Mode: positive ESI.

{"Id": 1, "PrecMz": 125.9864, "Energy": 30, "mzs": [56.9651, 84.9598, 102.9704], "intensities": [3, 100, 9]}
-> Reads as calcium adduct ion (CaC3H4NO2+). Confidence 0.65. Observed at 10.2 min.

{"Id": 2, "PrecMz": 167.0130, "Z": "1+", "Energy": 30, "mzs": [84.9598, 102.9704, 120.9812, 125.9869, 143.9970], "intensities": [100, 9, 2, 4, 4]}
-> Likely inorganic or metal-containing ion. Confidence 0.80. Observed at 10.2 min.

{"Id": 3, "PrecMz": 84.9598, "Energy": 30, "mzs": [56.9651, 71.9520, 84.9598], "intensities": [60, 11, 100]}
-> Likely inorganic or metal-containing ion. Confidence 0.80. Observed at 10.2 min.

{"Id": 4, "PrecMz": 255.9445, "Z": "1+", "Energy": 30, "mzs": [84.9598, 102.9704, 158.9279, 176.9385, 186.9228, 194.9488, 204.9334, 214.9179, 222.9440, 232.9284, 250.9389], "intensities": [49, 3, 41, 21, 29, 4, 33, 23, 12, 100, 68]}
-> Likely inorganic or metal-containing ion. Confidence 0.80. Observed at 10.2 min.

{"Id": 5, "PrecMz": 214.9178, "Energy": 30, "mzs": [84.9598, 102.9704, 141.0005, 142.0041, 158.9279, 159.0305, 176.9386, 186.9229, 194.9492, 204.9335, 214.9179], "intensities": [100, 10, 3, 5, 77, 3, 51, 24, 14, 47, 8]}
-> Likely inorganic or metal-containing ion. Confidence 0.80. Observed at 10.2 min.

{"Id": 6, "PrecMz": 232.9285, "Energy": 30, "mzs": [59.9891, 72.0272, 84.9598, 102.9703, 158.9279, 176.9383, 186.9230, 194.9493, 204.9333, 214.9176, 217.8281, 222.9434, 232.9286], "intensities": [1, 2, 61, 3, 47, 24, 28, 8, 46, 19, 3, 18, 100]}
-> Likely inorganic or metal-containing ion. Confidence 0.80. Observed at 10.2 min.

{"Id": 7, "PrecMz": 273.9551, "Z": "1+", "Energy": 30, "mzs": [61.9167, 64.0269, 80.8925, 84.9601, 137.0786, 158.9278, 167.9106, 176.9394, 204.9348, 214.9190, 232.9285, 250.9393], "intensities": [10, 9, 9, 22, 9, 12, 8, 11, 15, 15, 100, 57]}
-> Likely inorganic or metal-containing ion. Confidence 0.80. Observed at 10.2 min.

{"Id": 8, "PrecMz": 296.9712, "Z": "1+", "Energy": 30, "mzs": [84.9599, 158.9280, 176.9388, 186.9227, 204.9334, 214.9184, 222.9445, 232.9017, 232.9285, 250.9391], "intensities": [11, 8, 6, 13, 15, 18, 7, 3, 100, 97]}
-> Likely inorganic or metal-containing ion. Confidence 0.80. Observed at 10.2 min.

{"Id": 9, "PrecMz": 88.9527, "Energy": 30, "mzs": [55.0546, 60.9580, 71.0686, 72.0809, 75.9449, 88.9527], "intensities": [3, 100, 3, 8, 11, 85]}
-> Likely inorganic or metal-containing ion. Confidence 0.80. Observed at 10.2 min.

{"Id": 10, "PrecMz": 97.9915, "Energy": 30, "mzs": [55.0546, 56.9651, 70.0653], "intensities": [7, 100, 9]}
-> Likely inorganic or metal-containing ion. Confidence 0.80. Observed at 10.2 min.

{"Id": 11, "PrecMz": 72.0809, "Energy": 30, "mzs": [55.0546, 57.0576, 60.9580, 72.0809], "intensities": [10, 3, 1, 100], "ann": ["C4H7+ (NH3 lost)", "", "", "C4H10N+ (precursor)"]}
-> Composition C4H10N+; not identified further. Possibly formed in the source. Confidence 1.00. Observed at 10.2 min.

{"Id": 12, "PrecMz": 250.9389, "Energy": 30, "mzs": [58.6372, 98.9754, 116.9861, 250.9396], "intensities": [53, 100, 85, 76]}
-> Likely inorganic or metal-containing ion. This scan alone may not settle the call. Confidence 0.78. Observed at 10.2 min.

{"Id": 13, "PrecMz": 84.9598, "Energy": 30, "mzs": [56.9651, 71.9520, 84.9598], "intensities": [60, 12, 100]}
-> Likely inorganic or metal-containing ion. Confidence 0.80. Observed at 10.3 min.

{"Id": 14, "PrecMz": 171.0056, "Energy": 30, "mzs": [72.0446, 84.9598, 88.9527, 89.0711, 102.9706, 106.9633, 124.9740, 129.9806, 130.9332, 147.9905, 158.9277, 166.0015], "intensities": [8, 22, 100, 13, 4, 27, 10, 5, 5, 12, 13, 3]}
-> Likely inorganic or metal-containing ion. Confidence 0.80. Observed at 10.3 min.

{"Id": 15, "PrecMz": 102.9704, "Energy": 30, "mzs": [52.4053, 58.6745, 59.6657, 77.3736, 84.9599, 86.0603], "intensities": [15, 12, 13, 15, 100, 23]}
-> Likely inorganic or metal-containing ion. This scan alone may not settle the call. Confidence 0.78. Observed at 10.3 min.

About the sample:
Source: Arabidopsis thaliana
MS platform: Thermo Q Exactive HF hybrid Orbitrap
This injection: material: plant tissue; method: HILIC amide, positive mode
Study: Arabidopsis Nit1 knockout metabolomics
